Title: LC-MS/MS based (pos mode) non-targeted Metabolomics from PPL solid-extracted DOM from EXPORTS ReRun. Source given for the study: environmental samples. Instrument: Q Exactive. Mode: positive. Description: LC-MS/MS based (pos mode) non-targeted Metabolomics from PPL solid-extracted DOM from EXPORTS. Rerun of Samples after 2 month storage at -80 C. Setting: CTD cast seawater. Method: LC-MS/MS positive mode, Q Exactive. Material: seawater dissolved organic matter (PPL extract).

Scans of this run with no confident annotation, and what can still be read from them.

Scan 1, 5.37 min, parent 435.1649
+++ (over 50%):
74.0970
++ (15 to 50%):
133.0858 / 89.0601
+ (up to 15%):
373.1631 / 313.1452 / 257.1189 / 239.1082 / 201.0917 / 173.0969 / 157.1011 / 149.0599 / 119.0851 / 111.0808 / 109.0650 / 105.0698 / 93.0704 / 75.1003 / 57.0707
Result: Ion formula probably C22H27O9+. Much of the strong signal is not assigned to this ion.

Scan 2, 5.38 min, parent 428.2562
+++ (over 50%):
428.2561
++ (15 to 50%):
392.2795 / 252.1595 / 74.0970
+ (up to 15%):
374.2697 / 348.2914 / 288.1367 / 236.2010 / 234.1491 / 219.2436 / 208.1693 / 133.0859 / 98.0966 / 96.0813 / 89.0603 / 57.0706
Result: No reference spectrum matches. No confident formula. Neutral losses: HCl to 392.2795, HPO3 to 348.2914. Small ions: 98.0966 C6H12N+, 96.0813 C6H10N+, 89.0603 C4H9O2+, 74.0970 C4H12N+.

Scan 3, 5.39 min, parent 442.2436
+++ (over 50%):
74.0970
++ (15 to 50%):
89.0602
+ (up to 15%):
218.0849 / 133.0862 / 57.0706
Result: Ion formula probably C22H36NO8+.
Assigned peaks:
  133.0862 C6H13O3+
  89.0602 C4H9O2+
  57.0706 C4H9+
